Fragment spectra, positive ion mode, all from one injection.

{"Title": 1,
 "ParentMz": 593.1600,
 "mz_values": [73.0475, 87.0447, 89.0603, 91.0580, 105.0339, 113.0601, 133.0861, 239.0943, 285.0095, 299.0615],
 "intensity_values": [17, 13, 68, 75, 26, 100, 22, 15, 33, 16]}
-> Low-mass fragments fit 113.0601 C6H9O2+, 89.0603 C4H9O2+, 87.0447 C4H7O2+. Often a marker: 89.0603 (polyethylene glycol unit); isomers are possible. Retention time: 998 s.

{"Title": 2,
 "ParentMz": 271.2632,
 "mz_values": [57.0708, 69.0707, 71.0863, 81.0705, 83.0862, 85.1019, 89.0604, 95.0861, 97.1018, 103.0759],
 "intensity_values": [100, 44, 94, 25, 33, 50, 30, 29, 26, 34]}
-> Low-mass fragments fit 103.0759 C5H11O2+, 85.1019 C6H13+, 83.0862 C6H11+, 71.0863 C5H11+, 69.0707 C5H9+. Retention time: 999 s.

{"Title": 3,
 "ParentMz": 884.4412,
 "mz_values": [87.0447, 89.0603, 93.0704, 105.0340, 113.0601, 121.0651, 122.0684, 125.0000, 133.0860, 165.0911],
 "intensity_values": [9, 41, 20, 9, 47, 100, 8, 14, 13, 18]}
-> Low-mass fragments fit 121.0651 C8H9O+, 113.0601 C6H9O2+, 93.0704 C7H9+, 89.0603 C4H9O2+, 87.0447 C4H7O2+. Often a marker: 89.0603 (polyethylene glycol unit); isomers are possible. Retention time: 999 s.

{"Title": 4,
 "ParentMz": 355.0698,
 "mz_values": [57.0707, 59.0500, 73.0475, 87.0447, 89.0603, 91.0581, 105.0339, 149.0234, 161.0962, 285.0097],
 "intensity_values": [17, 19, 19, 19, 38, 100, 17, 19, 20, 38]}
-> Low-mass fragments fit 89.0603 C4H9O2+, 87.0447 C4H7O2+. Often a marker: 89.0603 (polyethylene glycol unit); isomers are possible. Retention time: 999 s.

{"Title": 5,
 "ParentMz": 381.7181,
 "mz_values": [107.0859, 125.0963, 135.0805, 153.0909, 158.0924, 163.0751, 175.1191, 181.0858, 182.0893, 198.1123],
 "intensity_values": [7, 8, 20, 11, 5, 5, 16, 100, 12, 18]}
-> Low-mass fragments fit 125.0963 C8H13O+, 107.0859 C8H11+. Retention time: 1000 s.

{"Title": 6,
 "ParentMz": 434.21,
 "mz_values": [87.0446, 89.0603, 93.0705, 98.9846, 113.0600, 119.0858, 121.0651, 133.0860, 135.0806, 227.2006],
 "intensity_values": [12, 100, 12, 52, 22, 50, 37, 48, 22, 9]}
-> Low-mass fragments fit 121.0651 C8H9O+, 119.0858 C9H11+, 113.0600 C6H9O2+, 93.0705 C7H9+, 89.0603 C4H9O2+. Often a marker: 89.0603 (polyethylene glycol unit); isomers are possible. Retention time: 1000 s.

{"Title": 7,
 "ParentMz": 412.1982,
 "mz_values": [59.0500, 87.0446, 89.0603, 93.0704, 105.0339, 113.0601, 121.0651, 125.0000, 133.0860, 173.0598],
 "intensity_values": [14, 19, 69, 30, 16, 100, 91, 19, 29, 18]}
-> Low-mass fragments fit 121.0651 C8H9O+, 113.0601 C6H9O2+, 93.0704 C7H9+, 89.0603 C4H9O2+, 87.0446 C4H7O2+. Often a marker: 89.0603 (polyethylene glycol unit); isomers are possible. Retention time: 1000 s.

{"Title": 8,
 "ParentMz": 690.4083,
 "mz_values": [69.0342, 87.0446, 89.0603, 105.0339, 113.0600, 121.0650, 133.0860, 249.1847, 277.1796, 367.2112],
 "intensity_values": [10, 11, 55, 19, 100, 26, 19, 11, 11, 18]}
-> Low-mass fragments fit 121.0650 C8H9O+, 113.0600 C6H9O2+, 89.0603 C4H9O2+, 87.0446 C4H7O2+, 69.0342 C4H5O+. Often a marker: 89.0603 (polyethylene glycol unit); isomers are possible. Retention time: 1001 s.

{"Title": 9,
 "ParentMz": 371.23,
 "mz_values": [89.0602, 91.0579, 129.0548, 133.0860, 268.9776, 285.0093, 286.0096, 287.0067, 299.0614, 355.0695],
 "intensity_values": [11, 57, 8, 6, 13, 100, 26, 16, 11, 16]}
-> Likely siloxane background ion. Retention time: 1001 s.

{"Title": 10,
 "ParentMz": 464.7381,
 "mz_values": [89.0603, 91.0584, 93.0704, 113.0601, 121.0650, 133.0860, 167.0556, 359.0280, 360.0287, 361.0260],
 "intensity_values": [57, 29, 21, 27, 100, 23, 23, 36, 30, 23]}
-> Low-mass fragments fit 121.0650 C8H9O+, 113.0601 C6H9O2+, 93.0704 C7H9+, 89.0603 C4H9O2+. Often a marker: 89.0603 (polyethylene glycol unit); isomers are possible. Retention time: 1001 s.

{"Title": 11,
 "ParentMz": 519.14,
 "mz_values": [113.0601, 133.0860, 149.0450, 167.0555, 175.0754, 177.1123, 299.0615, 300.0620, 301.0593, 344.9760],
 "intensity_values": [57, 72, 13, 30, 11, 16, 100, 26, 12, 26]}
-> Likely metal adduct ion. A better scan would help confirm this. Retention time: 1001 s.

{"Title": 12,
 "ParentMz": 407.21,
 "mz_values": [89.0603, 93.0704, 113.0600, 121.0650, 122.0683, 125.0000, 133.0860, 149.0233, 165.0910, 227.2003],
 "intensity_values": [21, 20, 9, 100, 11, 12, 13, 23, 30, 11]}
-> Low-mass fragments fit 121.0650 C8H9O+, 113.0600 C6H9O2+, 93.0704 C7H9+, 89.0603 C4H9O2+. Often a marker: 89.0603 (polyethylene glycol unit); isomers are possible. Retention time: 1002 s.

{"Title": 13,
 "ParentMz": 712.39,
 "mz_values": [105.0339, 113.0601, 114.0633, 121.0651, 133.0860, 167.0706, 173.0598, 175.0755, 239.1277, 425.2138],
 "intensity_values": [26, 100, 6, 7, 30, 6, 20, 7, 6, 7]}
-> Low-mass fragments fit 121.0651 C8H9O+, 113.0601 C6H9O2+. Retention time: 1002 s.

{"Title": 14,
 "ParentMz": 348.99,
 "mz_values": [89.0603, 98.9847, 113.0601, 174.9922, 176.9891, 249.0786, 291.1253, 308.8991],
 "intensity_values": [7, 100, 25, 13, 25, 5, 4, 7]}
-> Low-mass fragments fit 113.0601 C6H9O2+, 89.0603 C4H9O2+. Retention time: 1002 s.

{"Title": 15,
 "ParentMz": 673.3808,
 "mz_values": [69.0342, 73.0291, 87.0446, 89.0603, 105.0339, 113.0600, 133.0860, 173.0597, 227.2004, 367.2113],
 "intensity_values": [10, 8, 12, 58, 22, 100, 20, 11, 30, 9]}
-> Low-mass fragments fit 113.0600 C6H9O2+, 89.0603 C4H9O2+, 87.0446 C4H7O2+, 73.0291 C3H5O2+, 69.0342 C4H5O+. Often a marker: 89.0603 (polyethylene glycol unit); isomers are possible. Retention time: 1002 s.

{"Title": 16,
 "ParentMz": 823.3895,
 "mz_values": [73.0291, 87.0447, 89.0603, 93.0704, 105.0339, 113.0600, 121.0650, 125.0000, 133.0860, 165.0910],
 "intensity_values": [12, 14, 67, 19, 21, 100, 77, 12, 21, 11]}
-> Low-mass fragments fit 121.0650 C8H9O+, 113.0600 C6H9O2+, 93.0704 C7H9+, 89.0603 C4H9O2+, 87.0447 C4H7O2+. Often a marker: 89.0603 (polyethylene glycol unit); isomers are possible. Retention time: 1003 s.

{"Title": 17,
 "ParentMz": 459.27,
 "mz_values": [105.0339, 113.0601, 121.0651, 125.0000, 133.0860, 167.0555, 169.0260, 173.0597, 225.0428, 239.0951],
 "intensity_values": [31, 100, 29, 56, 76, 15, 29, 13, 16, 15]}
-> Low-mass fragments fit 121.0651 C8H9O+, 113.0601 C6H9O2+. Retention time: 1004 s.

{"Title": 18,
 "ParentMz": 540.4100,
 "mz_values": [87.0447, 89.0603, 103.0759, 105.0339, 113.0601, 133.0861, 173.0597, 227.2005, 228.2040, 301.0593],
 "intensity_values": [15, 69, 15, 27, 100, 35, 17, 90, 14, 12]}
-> Low-mass fragments fit 113.0601 C6H9O2+, 103.0759 C5H11O2+, 89.0603 C4H9O2+, 87.0447 C4H7O2+. Often a marker: 89.0603 (polyethylene glycol unit); isomers are possible. Retention time: 1006 s.

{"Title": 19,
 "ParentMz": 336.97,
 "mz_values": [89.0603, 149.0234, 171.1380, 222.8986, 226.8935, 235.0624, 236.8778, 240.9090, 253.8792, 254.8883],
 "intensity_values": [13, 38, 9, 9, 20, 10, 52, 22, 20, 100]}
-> Low-mass fragments fit 89.0603 C4H9O2+. Retention time: 1006 s.

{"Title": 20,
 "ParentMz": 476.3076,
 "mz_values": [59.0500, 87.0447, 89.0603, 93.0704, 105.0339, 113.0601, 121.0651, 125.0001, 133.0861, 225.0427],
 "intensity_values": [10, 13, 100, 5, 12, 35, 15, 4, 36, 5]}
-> Low-mass fragments fit 121.0651 C8H9O+, 113.0601 C6H9O2+, 89.0603 C4H9O2+, 87.0447 C4H7O2+, 59.0500 C3H7O+. Often a marker: 89.0603 (polyethylene glycol unit); isomers are possible. Retention time: 1007 s.

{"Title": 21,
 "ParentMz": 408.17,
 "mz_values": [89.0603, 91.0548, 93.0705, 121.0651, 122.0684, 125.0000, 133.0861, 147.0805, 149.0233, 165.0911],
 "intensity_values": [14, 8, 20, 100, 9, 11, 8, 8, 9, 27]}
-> Low-mass fragments fit 121.0651 C8H9O+, 93.0705 C7H9+, 91.0548 C7H7+, 89.0603 C4H9O2+. Retention time: 1008 s.

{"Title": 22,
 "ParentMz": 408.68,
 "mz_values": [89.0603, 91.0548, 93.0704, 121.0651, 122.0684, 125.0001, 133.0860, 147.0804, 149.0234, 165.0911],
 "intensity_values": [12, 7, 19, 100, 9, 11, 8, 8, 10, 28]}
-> Low-mass fragments fit 121.0651 C8H9O+, 93.0704 C7H9+, 91.0548 C7H7+, 89.0603 C4H9O2+. Retention time: 1008 s.

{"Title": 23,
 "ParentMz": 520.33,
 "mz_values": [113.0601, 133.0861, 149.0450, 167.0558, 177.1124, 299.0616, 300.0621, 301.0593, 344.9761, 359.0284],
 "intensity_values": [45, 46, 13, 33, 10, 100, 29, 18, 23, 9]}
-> Likely siloxane background ion. Retention time: 1009 s.

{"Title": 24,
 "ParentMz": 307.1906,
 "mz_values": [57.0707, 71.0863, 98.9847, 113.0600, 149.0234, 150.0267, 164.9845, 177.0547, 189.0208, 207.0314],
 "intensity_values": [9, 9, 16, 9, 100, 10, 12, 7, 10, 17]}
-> Low-mass fragments fit 113.0600 C6H9O2+, 71.0863 C5H11+. Retention time: 1010 s.

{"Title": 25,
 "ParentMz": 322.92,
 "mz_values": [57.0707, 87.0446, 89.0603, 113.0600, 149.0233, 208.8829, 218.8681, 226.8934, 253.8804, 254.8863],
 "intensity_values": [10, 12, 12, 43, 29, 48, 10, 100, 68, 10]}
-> Low-mass fragments fit 113.0600 C6H9O2+, 89.0603 C4H9O2+, 87.0446 C4H7O2+. Retention time: 1010 s.

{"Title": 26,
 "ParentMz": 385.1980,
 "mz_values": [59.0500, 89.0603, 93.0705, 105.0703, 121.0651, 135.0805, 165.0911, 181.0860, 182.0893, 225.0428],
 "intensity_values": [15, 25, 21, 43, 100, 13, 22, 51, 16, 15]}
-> Low-mass fragments fit 121.0651 C8H9O+, 105.0703 C8H9+, 93.0705 C7H9+, 89.0603 C4H9O2+, 59.0500 C3H7O+. Often a marker: 89.0603 (polyethylene glycol unit); isomers are possible. Retention time: 1011 s.

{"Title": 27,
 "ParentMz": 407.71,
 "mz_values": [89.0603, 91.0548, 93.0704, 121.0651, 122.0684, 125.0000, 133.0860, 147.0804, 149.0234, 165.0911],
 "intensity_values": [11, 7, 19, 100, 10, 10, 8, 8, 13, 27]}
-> Low-mass fragments fit 121.0651 C8H9O+, 93.0704 C7H9+, 91.0548 C7H7+, 89.0603 C4H9O2+. Retention time: 1013 s.

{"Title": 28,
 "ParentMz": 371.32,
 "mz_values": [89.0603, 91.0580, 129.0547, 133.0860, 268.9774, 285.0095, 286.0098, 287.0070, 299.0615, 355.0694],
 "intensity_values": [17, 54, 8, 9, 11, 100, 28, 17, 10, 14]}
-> Likely siloxane background ion. Retention time: 1013 s.

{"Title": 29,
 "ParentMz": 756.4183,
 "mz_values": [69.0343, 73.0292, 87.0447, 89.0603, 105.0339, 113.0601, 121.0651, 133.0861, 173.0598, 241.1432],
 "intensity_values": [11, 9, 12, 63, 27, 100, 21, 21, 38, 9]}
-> Low-mass fragments fit 121.0651 C8H9O+, 113.0601 C6H9O2+, 89.0603 C4H9O2+, 87.0447 C4H7O2+, 69.0343 C4H5O+. Often a marker: 89.0603 (polyethylene glycol unit); isomers are possible. Retention time: 1013 s.

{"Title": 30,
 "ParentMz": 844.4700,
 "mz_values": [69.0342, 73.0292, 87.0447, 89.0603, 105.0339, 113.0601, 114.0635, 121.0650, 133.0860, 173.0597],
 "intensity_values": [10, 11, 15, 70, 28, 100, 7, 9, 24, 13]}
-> Low-mass fragments fit 113.0601 C6H9O2+, 89.0603 C4H9O2+, 87.0447 C4H7O2+, 73.0292 C3H5O2+, 69.0342 C4H5O+. Often a marker: 89.0603 (polyethylene glycol unit); isomers are possible. Retention time: 1014 s.

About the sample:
Source: Theonella swinhoei
Mass spectrometer: Q Exactive
Sample metadata: strain: yellow chemotype; material: whole sponge
Study: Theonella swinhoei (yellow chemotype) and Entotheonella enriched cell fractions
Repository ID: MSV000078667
